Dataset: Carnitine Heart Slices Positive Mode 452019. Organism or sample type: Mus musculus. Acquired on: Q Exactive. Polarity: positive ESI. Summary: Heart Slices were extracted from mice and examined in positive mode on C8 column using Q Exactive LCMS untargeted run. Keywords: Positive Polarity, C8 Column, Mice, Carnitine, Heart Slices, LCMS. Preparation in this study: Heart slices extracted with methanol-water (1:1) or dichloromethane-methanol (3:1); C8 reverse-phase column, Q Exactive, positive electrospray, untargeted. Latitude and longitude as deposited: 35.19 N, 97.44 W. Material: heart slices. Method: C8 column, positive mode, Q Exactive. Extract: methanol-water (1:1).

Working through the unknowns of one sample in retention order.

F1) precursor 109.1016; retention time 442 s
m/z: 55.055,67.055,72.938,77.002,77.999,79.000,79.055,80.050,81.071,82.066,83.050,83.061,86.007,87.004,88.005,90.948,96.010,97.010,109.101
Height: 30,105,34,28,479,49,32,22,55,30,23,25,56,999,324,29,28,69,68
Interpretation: Composition C8H13+; not identified further. May be an in-source fragment. Much of the strong signal is not assigned to this ion.

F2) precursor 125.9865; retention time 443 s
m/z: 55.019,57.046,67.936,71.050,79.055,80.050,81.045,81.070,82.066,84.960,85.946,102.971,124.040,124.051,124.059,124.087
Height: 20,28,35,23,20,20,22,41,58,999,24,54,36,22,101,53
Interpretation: No confident match or formula.

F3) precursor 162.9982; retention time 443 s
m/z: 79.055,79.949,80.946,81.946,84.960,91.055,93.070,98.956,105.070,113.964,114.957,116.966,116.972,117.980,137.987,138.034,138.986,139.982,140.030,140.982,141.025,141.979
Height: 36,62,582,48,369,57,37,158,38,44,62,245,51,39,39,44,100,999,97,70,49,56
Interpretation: Reads as inorganic or metal-containing ion. Confidence 0.80.

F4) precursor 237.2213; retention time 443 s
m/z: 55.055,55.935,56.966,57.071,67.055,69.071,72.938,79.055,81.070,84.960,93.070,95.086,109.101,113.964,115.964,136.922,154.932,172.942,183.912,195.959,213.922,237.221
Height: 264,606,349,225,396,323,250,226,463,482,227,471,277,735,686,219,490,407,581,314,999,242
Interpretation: Likely formula C16H28O ([M+H]+, ion C16H29O+). Much of the strong signal is not assigned to this ion.

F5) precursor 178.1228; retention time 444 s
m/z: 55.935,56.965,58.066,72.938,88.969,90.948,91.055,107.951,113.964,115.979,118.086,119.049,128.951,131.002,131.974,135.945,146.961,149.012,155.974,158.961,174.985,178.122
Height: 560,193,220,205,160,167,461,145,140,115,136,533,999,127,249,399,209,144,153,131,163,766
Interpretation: Best ion formula, uncertain: C11H16NO+. This spectrum alone may not be enough to confirm it. Much of the strong signal is not assigned to this ion.

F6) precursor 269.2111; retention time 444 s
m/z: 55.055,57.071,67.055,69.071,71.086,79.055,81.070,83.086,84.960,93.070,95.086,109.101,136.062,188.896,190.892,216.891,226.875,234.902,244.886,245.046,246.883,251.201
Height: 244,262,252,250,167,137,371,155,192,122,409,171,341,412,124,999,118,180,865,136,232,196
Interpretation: Composition C16H29O3+; not identified further. Much of the strong signal is not assigned to this ion.

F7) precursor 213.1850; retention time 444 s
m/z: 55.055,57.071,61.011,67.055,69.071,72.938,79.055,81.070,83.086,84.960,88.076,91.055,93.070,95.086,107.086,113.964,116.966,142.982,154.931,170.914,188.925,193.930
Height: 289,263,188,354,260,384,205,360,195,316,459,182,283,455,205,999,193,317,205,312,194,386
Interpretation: By mass alone: 95.086 C7H11+, 83.086 C6H11+, 81.070 C6H9+, 69.071 C5H9+, 67.055 C5H7+, 57.071 C4H9+, 55.055 C4H7+.

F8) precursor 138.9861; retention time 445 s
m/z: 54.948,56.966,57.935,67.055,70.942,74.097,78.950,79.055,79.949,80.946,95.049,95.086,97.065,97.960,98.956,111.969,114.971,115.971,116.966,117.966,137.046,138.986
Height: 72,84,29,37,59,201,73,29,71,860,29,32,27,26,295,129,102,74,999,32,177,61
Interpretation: Reads as inorganic or metal-containing ion. Confidence 0.80.

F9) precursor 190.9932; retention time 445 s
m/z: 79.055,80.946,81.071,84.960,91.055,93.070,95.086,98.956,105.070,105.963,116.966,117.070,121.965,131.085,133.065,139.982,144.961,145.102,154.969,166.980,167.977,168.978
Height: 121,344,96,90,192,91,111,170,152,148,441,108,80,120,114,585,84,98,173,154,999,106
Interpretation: Reads as inorganic or metal-containing ion. Confidence 0.80.

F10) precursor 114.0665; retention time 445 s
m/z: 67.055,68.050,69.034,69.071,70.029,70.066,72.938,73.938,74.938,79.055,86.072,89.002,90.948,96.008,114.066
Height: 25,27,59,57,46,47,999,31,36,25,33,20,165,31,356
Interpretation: Best ion formula, uncertain: C4H8N3O+. Much of the strong signal is not assigned to this ion.

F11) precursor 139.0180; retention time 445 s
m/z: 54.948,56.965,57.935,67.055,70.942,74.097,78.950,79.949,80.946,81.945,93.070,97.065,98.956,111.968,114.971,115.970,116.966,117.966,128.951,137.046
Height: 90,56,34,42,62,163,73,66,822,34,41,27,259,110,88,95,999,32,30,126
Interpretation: Reads as inorganic or metal-containing ion. Confidence 0.80.

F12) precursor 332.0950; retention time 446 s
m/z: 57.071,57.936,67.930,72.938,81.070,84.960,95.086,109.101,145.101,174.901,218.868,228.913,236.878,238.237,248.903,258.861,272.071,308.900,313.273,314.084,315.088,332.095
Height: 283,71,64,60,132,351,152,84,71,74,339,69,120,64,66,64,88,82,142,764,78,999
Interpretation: Tentatively N-acetylneuraminate, CC(=O)NC1C(O)CC(O)(C(=O)O)OC1C(O)C(O)CO or a related isomer (C11H19NO9, [M+Na]+). This scan alone may not settle the call. Confidence 0.54.
Fragment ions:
- 332.095 precursor
- 314.084 C11H17NNaO8+
- 109.101 C8H13+
- 95.086 C7H11+
- 81.070 C6H9+
- 57.071 C4H9+
Ranked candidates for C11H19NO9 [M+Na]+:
- N-acetylneuraminate, CC(=O)NC1C(O)CC(O)(C(=O)O)OC1C(O)C(O)CO (0.31)
- CC(O)C(O)C1OC(O)(C(=O)O)CC(O)C1NC(=O)CO (0.05)
- O=C(CO)NC1C(O)CC(O)(C(=O)O)OC1CC(O)CO (0.03)
- other (0.61)

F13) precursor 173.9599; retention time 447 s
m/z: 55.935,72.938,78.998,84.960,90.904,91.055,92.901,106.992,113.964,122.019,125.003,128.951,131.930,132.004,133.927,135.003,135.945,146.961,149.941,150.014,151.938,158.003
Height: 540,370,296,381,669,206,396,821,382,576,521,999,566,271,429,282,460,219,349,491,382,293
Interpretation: Reads as inorganic or metal-containing ion. Confidence 0.80.

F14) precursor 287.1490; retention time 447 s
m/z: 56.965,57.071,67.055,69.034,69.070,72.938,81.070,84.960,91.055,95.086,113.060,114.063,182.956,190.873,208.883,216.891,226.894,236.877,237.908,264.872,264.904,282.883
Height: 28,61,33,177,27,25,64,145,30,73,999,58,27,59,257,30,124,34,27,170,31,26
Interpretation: [M+H]+ of C14H22O6; best candidate, uncertain: C=C(C)C(=O)OCCOCCOCCOC(=O)C(=C)C. Confidence 0.55.
Fragment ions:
- 113.060 C6H9O2+
- 95.086 C7H11+
- 81.070 C6H9+
- 69.034 C4H5O+
- 57.071 C4H9+
Ranked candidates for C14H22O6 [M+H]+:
- C=C(C)C(=O)OCCOCCOCCOC(=O)C(=C)C (0.55)
- other (0.45)

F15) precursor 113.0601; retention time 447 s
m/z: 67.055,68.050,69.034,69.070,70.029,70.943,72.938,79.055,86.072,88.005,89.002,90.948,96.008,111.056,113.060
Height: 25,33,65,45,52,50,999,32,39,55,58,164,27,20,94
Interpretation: Best ion formula, uncertain: C6H9O2+. May be an in-source fragment. Much of the strong signal is not assigned to this ion.
